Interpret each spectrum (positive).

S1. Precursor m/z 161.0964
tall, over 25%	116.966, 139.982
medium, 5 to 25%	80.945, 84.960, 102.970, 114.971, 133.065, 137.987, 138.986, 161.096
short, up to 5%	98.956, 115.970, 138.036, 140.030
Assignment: Ion formula probably C11H13O+. This scan alone may not settle the call. Some main peaks are unassigned, so the spectrum may be mixed. Retention time: 2.4 min.

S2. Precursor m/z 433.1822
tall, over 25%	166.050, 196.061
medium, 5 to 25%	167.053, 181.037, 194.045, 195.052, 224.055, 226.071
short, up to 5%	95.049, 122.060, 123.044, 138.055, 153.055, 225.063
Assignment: Ion C18H29N2O10+, likely [M+NH4]+ of C18H25NO10; structure open. Retention time: 2.4 min.
Peak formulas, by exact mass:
166.050 = C8H8NO3+
194.045 = C9H8NO4+
196.061 = C9H10NO4+
224.055 = C10H10NO5+
226.071 = C10H12NO5+

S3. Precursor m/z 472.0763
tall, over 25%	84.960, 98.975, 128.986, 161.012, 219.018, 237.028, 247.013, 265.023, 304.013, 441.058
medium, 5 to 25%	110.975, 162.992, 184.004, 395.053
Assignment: Likely metal adduct ion. Retention time: 2.4 min.

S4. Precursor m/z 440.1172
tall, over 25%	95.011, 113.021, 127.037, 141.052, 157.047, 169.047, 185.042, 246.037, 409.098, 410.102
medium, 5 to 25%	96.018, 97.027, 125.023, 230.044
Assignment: Ion C17H23NNaO11+, likely [M+Na]+ of C17H23NO11; structure open. Retention time: 2.4 min.
Ranked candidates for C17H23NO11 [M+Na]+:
HDM2BOA-glucoside, COc1ccc2c(c1OC)OC(OC1OC(CO)C(O)C(O)C1O)C(=O)N2OC, p=0.44
something else, p=0.56
Peak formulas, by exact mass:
113.021 = C3H6NaO3+
125.023 = C6H5O3+
127.037 = C4H8NaO3+
141.052 = C5H10NaO3+
157.047 = C5H10NaO4+
169.047 = C6H10NaO4+
185.042 = C6H10NaO5+
230.044 = C10H9NNaO4+
246.037 = C10H9NNaO5+ (C7H14O6 lost)
409.098 = C16H20NNaO10+•

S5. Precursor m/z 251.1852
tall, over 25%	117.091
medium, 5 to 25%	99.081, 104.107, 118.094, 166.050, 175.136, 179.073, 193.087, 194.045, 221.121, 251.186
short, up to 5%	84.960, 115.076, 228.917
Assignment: Ion C12H27O5+, likely [M+H]+ of C12H26O5; structure open. Retention time: 2.4 min.
Ranked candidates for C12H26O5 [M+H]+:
Tetrapropylene glycol, CC(O)COC(C)COC(C)COC(C)CO, p=0.19
CC(O)COCC(C)OC(C)COCC(C)O, p=0.10
3-[3-[3-(3-hydroxypropoxy)propoxy]propoxy]propan-1-ol, OCCCOCCCOCCCOCCCO, p=0.03
something else, p=0.68
Peak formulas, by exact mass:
99.081 = C6H11O+ (C6H16O4 lost)
117.091 = C6H13O2+ (C6H14O3 lost)
251.186 = C12H27O5+ precursor

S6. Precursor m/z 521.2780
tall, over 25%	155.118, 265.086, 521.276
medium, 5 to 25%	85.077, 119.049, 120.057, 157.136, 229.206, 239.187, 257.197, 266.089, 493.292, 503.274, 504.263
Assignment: Ion formula probably C29H37N4O5+. Retention time: 2.4 min.
Peak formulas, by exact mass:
85.077 = C4H9N2+
119.049 = C8H7O+
120.057 = C8H8O+•
155.118 = C8H15N2O+
239.187 = C12H23N4O+
257.197 = C12H25N4O2+
265.086 = C17H13O3+
521.276 = C29H37N4O5+ precursor

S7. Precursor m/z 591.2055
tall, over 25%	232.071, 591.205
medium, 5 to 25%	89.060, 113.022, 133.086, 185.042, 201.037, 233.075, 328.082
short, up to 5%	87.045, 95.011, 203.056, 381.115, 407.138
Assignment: Ion C27H36NaO13+, likely [M+Na]+ of C27H36O13; structure open. Retention time: 2.4 min.
Ranked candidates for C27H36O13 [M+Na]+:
Citrusin B, COc1cc(C(O)C(CO)Oc2c(OC)cc(C=CCO)cc2OC)ccc1OC1OC(CO)C(O)C(O)C1O, p=0.06
COc1cc(C(O)C(COC2OC(CO)C(O)C(O)C2O)Oc2c(OC)cc(C=CCO)cc2OC)ccc1O, p=0.05
Guaiacylglycerol beta-sinapyl ether 7-O-glucoside, COc1cc(C(OC2OC(CO)C(O)C(O)C2O)C(CO)Oc2c(OC)cc(C=CCO)cc2OC)ccc1O, p=0.05
something else, p=0.84
Peak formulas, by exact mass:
87.045 = C4H7O2+
89.060 = C4H9O2+
95.011 = C3H4NaO2+
133.086 = C6H13O3+
185.042 = C6H10NaO5+
201.037 = C6H10NaO6+
203.056 = C8H11O6+
232.071 = C11H13NaO4+•
381.115 = C16H22NaO9+
591.205 = C27H36NaO13+ precursor

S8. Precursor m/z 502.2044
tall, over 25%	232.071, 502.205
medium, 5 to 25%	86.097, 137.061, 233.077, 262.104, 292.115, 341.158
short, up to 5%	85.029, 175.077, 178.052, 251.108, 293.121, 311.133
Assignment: Ion C24H33NNaO9+, likely [M+Na]+ of C24H33NO9; structure open. Retention time: 2.4 min.
Ranked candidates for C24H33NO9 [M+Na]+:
COc1cc(C(NCCO)C(CO)Oc2c(OC)cc(C=CCO)cc2OC)cc(OC)c1O (in silico), p=0.20
something else, p=0.80
Peak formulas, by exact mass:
86.097 = C5H12N+
232.071 = C11H13NaO4+•
262.104 = C12H17NNaO4+
292.115 = C13H19NNaO5+
311.133 = C12H23O9+ (C12H10NNa lost)
502.205 = C24H33NNaO9+ precursor

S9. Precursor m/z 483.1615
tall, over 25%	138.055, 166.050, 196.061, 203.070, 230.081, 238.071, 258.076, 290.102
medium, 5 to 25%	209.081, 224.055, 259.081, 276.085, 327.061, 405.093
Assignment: Ion formula probably C21H27N2O11+. Retention time: 2.4 min.
Peak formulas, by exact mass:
138.055 = C7H8NO2+
166.050 = C8H8NO3+
196.061 = C9H10NO4+
203.070 = C12H11O3+
209.081 = C11H13O4+
224.055 = C10H10NO5+
230.081 = C13H12NO3+
238.071 = C11H12NO5+
258.076 = C14H12NO4+
276.085 = C14H14NO5+
290.102 = C15H16NO5+ (C6H11NO6 lost)
405.093 = C18H17N2O9+ (C3H10O2 lost)

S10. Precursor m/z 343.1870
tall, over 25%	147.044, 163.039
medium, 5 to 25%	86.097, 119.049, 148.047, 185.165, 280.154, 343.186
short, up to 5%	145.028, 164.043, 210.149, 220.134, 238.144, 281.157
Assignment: Formula candidates: C16H27N2O6+ (96% of fragment height). Top candidate: [M+H]+ of C16H26N2O6. Under C16H27N2O6+: fragment formulas: 280.154 C15H22NO4+, 238.144 C13H20NO3+, 210.149 C12H20NO2+, 185.165 C10H21N2O+, 163.039 C9H7O3+, 147.044 C9H7O2+, 145.028 C9H5O2+, 119.049 C8H7O+, 86.097 C5H12N+. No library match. Retention time: 2.5 min.

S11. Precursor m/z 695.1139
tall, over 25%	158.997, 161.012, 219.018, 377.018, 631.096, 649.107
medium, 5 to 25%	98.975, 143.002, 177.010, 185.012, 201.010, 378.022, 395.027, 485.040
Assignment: Precursor loses CH2O2 to 649.107, CH2O2 + H2O to 631.096. Formula candidates: C26H33O18P2+ (100% of fragment height). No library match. Retention time: 2.5 min.

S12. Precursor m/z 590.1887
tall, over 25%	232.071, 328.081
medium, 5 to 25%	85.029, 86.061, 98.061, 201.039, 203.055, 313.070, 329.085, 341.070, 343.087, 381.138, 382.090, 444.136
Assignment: Ion formula probably C28H32NO13+. Retention time: 2.5 min.
Peak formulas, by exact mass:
85.029 = C4H5O2+
86.061 = C4H8NO+
98.061 = C5H8NO+
201.039 = C8H9O6+
203.055 = C8H11O6+
313.070 = C17H13O6+
328.081 = C17H14NO6+
341.070 = C11H17O12+
343.087 = C11H19O12+
381.138 = C15H25O11+
382.090 = C20H16NO7+

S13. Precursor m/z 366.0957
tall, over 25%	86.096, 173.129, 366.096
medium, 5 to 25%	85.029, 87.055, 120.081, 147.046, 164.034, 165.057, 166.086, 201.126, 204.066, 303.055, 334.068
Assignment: Ion formula probably C18H17NNaO6+. Retention time: 2.5 min.

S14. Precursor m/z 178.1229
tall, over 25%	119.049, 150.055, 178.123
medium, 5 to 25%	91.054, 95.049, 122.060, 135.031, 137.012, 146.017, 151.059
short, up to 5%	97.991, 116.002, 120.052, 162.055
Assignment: Ion formula C11H16NO+; adduct and structure open. Retention time: 2.5 min.

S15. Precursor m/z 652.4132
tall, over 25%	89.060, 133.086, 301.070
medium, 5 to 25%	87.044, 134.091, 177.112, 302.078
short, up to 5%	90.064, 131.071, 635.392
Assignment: [M+NH4]+ of C28H58O15, probably HO-PEG14-OH, OCCOCCOCCOCCOCCOCCOCCOCCOCCOCCOCCOCCOCCOCCO. Retention time: 2.5 min.
Ranked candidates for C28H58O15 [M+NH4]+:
HO-PEG14-OH, OCCOCCOCCOCCOCCOCCOCCOCCOCCOCCOCCOCCOCCOCCO, p=0.83
something else, p=0.17
Peak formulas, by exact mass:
87.044 = C4H7O2+
89.060 = C4H9O2+
133.086 = C6H13O3+
177.112 = C8H17O4+

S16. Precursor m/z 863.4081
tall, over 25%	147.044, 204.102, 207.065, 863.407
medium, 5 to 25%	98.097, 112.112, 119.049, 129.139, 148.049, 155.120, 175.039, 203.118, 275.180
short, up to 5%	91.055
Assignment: Low-mass fragments fit 129.139 C7H17N2+, 112.112 C7H14N+, 98.097 C6H12N+. Formula: undetermined. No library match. Retention time: 2.5 min.

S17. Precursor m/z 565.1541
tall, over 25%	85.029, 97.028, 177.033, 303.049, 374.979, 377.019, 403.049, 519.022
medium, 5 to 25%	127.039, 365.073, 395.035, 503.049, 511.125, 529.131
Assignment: Ion C26H29O14+, likely [M+H]+ of C26H28O14; structure open. Retention time: 2.5 min.
Peak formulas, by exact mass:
85.029 = C4H5O2+
97.028 = C5H5O2+
127.039 = C6H7O3+
303.049 = C15H11O7+
365.073 = C13H17O12+
403.049 = C15H15O13+ (C11H14O lost)
511.125 = C26H23O11+ (3 H2O lost)
529.131 = C26H25O12+ (2 H2O lost)

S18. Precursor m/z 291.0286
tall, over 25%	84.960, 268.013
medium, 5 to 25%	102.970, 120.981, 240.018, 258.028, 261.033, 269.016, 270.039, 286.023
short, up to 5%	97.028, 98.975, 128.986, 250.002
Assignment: Reads as calcium adduct ion (CaC11H11N2O5+). Retention time: 2.5 min.

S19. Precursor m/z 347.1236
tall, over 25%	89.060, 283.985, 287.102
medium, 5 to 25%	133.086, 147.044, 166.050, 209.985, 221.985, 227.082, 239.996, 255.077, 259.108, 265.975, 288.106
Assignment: Ion C17H19N2O6+, likely [M+H]+ of C17H18N2O6; structure open. Retention time: 2.6 min.
Peak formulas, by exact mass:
89.060 = C4H9O2+
133.086 = C6H13O3+
147.044 = C9H7O2+
166.050 = C8H8NO3+ (C9H11NO3 lost)
227.082 = C13H11N2O2+ (C4H8O4 lost)
255.077 = C14H11N2O3+ (C3H8O3 lost)
259.108 = C14H15N2O3+ (C3H4O3 lost)
287.102 = C15H15N2O4+ (C2H4O2 lost)

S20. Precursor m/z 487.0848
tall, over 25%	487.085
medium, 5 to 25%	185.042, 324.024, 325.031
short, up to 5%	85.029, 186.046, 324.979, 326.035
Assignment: [M+Na]+ of C21H20O12; a weak lead is Hyperoside, O=c1c(OC2OC(CO)C(O)C(O)C2O)c(-c2ccc(O)c(O)c2)oc2cc(O)cc(O)c12 or something close to it. Retention time: 2.6 min.
Ranked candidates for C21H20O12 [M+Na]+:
Hyperoside, O=c1c(OC2OC(CO)C(O)C(O)C2O)c(-c2ccc(O)c(O)c2)oc2cc(O)cc(O)c12, p=0.64
Isoquercitroside, O=c1c(OC2OC(C(O)CO)C(O)C2O)c(-c2ccc(O)c(O)c2)oc2cc(O)cc(O)c12, p=0.08
something else, p=0.28
Peak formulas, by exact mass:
185.042 = C6H10NaO5+
324.024 = C15H9NaO7+•
325.031 = C15H10NaO7+ (C6H10O5 lost)
487.085 = C21H20NaO12+ precursor

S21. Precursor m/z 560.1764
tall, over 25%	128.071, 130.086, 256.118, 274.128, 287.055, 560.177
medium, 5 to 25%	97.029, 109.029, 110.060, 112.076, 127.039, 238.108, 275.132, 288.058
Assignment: Ion C27H30NO12+, likely [M+H]+ of C27H29NO12; structure open. Retention time: 2.6 min.
Peak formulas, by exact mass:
97.029 = C5H5O2+
109.029 = C6H5O2+
110.060 = C6H8NO+
112.076 = C6H10NO+
127.039 = C6H7O3+
128.071 = C6H10NO2+
130.086 = C6H12NO2+
238.108 = C12H16NO4+
256.118 = C12H18NO5+
274.128 = C12H20NO6+
287.055 = C15H11O6+
560.177 = C27H30NO12+ precursor

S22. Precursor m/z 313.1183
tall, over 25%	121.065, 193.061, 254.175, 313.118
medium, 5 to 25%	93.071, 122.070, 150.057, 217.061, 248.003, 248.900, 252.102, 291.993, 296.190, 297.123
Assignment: Ion C17H17N2O4+, likely [M+H]+ of C17H16N2O4; structure open. Retention time: 2.6 min.
Ranked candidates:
O=C1COc2cc(C(=O)NC3CCCc4occc43)ccc2N1 as [M+H]+, p=0.11
Miraxanthin-III, O=C(O)C1=CC(=CC=NCCc2ccc(O)cc2)CC(C(=O)O)N1 as [M+H-H2O]+, p=0.05
O=C(C=Cc1ccc([N+](=O)[O-])cc1)NCCc1ccc(O)cc1 as [M+H]+, p=0.03
something else, p=0.81
Peak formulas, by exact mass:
93.071 = C7H9+
121.065 = C8H9O+ (C9H8N2O3 lost)
193.061 = C9H9N2O3+ (C8H8O lost)
217.061 = C11H9N2O3+ (C6H8O lost)
252.102 = C16H14NO2+ (CH3NO2 lost)
313.118 = C17H17N2O4+ precursor

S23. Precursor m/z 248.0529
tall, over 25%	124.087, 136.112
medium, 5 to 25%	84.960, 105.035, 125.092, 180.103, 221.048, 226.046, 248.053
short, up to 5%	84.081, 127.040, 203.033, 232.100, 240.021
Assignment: Ion formula C10H11NNaO5+; adduct and structure open. Another ion of the same compound would help confirm this. Some main peaks are unassigned, so the spectrum may be mixed. Retention time: 2.6 min.

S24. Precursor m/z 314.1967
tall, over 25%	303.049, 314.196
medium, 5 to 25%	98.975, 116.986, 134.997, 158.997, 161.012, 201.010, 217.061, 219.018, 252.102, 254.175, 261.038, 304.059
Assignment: Ion formula probably C16H28NO5+. This scan alone may not settle the call. Some main peaks are unassigned, so the spectrum may be mixed. Retention time: 2.6 min.

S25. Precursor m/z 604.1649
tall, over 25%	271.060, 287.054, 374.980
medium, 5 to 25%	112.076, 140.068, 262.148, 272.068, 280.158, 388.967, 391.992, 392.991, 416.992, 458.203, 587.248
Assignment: Ion formula probably C28H30NO14+. This scan alone may not settle the call. Retention time: 2.6 min.
Peak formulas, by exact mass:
112.076 = C6H10NO+
271.060 = C15H11O5+
272.068 = C15H12O5+•
287.054 = C15H11O6+

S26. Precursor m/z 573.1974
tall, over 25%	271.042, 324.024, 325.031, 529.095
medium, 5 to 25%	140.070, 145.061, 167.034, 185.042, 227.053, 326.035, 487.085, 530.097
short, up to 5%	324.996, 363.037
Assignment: Ion C27H34NaO12+, likely [M+Na]+ of C27H34O12; structure open. This scan alone may not settle the call. Retention time: 2.6 min.
Peak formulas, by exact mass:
167.034 = C8H7O4+
185.042 = C6H10NaO5+
227.053 = C8H12NaO6+
271.042 = C9H12NaO8+
324.024 = C15H9NaO7+•
325.031 = C15H10NaO7+
363.037 = C16H11O10+
487.085 = C21H20NaO12+ (C6H14 lost)

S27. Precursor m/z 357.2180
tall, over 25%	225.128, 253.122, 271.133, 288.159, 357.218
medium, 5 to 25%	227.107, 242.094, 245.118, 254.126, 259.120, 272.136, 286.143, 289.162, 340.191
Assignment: Formula candidates: C21H29N2O3+ (82% of fragment height). Top candidate: [M+H]+ of C21H28N2O3. Under C21H29N2O3+: fragment formulas: 340.191 C21H26NO3+, 288.159 C17H22NO3+, 286.143 C17H20NO3+, 271.133 C17H19O3+, 253.122 C17H17O2+, 245.118 C15H17O3+, 227.107 C15H15O2+, 225.128 C16H17O+. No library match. Retention time: 2.6 min.

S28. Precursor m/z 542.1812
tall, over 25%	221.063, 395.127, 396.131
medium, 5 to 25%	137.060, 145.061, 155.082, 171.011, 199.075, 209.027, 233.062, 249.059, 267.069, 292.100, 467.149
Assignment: Precursor loses C2H5NO2 to 467.149. Low-mass fragments fit 145.061 C5H9N2O3+. Formula candidates: C23H32N3O10S+ (93% of fragment height). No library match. Retention time: 2.7 min.

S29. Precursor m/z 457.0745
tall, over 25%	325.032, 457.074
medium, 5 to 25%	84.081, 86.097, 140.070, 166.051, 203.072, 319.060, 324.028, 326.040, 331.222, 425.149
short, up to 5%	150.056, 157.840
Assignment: [M+Na]+ of C20H18O11; a weak lead is avicularin, O=c1c(OC2OC(CO)C(O)C2O)c(-c2ccc(O)c(O)c2)oc2cc(O)cc(O)c12 or something close to it. Retention time: 2.7 min.
Ranked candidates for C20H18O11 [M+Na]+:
avicularin, O=c1c(OC2OC(CO)C(O)C2O)c(-c2ccc(O)c(O)c2)oc2cc(O)cc(O)c12, p=0.39
O=c1cc(-c2ccc(O)c(O)c2)oc2cc(O)c(OC3OC(CO)C(O)C3O)c(O)c12, p=0.09
O=c1c(O)c(-c2ccc(OC3C(CO)OC(O)C3O)c(O)c2)oc2cc(O)cc(O)c12, p=0.04
something else, p=0.48
Peak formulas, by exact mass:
325.032 = C15H10NaO7+ (C5H8O4 lost)
457.074 = C20H18NaO11+ precursor

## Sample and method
Source: Zea mays
MS platform: Q-Exactive
Preparation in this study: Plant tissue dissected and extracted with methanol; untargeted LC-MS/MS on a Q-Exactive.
Material: corn plant tissue
Treatment: untreated control
Extract: methanol
Title: Corn-Bacillus Interaction V
